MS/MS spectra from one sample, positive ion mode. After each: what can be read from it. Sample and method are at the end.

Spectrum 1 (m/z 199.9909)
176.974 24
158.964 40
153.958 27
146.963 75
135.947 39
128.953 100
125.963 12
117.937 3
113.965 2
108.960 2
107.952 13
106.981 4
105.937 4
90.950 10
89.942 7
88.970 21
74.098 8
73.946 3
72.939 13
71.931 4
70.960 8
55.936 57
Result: Likely inorganic or metal-containing ion. Observed at 16.7 min.

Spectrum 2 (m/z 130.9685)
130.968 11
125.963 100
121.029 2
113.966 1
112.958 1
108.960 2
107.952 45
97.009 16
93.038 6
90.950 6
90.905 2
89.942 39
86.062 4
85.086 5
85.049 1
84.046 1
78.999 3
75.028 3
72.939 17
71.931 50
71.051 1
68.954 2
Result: Likely inorganic or metal-containing ion. Observed at 16.7 min.

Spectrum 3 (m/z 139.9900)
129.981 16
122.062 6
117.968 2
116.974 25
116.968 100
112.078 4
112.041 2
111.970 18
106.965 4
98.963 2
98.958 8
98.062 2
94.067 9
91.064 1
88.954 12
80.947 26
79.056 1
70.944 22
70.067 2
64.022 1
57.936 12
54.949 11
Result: Likely inorganic or metal-containing ion. Observed at 16.7 min.

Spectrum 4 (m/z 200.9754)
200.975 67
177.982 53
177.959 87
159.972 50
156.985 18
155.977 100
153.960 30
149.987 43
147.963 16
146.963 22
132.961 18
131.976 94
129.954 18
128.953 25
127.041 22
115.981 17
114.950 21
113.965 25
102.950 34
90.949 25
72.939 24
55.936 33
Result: Likely inorganic or metal-containing ion. Observed at 16.7 min.

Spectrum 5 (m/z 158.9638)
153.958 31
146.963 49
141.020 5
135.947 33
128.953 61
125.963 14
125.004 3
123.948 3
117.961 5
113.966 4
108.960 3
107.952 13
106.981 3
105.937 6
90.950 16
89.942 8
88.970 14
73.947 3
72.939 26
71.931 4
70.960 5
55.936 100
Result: Likely inorganic or metal-containing ion. Observed at 16.7 min.

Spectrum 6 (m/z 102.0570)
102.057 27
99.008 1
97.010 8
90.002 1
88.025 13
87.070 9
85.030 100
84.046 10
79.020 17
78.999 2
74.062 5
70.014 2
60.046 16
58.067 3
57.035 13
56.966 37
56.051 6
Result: Losses from the precursor: NH3 to 85.030, C2H2O to 60.046, CH3NO to 57.035. Observed at 16.7 min.

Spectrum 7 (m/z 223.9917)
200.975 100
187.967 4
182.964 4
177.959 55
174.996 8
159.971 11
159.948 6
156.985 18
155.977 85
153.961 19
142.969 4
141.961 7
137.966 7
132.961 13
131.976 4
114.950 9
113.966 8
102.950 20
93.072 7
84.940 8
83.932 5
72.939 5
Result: Likely inorganic or metal-containing ion. Observed at 16.7 min.

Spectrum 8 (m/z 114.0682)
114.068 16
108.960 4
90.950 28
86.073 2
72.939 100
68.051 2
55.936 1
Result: Likely inorganic or metal-containing ion. A better scan would help confirm this. Observed at 16.7 min.

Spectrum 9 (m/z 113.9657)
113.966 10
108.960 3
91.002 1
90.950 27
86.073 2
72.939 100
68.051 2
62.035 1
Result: Likely inorganic or metal-containing ion. A better scan would help confirm this. Observed at 16.7 min.

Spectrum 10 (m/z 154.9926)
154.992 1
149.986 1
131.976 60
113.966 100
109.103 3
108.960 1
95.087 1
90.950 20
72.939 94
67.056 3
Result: Likely inorganic or metal-containing ion. Observed at 16.7 min.

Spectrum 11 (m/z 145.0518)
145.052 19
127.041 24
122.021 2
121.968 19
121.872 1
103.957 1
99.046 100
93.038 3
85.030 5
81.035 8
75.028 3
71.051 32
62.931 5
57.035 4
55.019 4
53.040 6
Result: Losses from the precursor: H2O to 127.041, CH2O2 to 99.046, C2H2O3 to 71.051. Observed at 16.7 min.

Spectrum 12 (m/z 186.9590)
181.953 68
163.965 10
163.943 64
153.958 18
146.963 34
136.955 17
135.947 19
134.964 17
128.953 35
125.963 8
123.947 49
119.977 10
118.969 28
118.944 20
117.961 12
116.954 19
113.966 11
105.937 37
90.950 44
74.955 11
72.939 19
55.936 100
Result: Likely inorganic or metal-containing ion. Observed at 16.7 min.

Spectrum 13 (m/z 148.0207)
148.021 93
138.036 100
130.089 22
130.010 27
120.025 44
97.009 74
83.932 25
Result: Losses from the precursor: H2O to 130.010, CO to 120.025. Observed at 16.8 min.

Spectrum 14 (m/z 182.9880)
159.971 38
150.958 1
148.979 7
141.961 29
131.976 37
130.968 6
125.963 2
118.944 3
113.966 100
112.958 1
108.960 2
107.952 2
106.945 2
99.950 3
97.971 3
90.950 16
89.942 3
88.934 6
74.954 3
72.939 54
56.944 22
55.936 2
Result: Likely inorganic or metal-containing ion. Observed at 16.8 min.

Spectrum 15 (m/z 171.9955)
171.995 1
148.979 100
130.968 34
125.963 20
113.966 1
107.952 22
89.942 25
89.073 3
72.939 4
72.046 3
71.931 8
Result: Likely inorganic or metal-containing ion. Observed at 16.8 min.

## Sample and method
Sample origin: Homo sapiens
Study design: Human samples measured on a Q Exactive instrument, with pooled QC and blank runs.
Sample metadata: method: Q Exactive
Study: data grenoble-08-06-2020-blabla
Keywords: chu
Accession: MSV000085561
